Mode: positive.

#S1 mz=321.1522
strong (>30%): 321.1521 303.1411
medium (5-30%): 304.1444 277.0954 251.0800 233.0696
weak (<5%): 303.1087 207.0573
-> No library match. Tentative formulas, best first: C18H25O3S+ 0.15. Losses from the precursor: H2O to 303.1411. It comes off at 1.1 min.

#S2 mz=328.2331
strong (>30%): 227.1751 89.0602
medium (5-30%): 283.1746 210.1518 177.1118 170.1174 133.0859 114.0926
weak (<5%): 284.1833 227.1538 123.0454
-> Best ion formula, uncertain: C14H34NO7+. A better scan would help confirm this. Some main peaks are unassigned, so the spectrum may be mixed. It comes off at 1.1 min.

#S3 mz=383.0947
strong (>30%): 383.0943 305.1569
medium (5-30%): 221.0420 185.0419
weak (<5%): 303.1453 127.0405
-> Ion formula C15H20NaO10+; adduct and structure open. It comes off at 1.1 min.

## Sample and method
Listed for the study as a whole: Homo sapiens, environmental samples
Mass spectrometer: Orbitrap (Q-Exactive)
Preparation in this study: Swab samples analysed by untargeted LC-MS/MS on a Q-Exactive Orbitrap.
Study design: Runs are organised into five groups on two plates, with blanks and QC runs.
Material: swab
Repository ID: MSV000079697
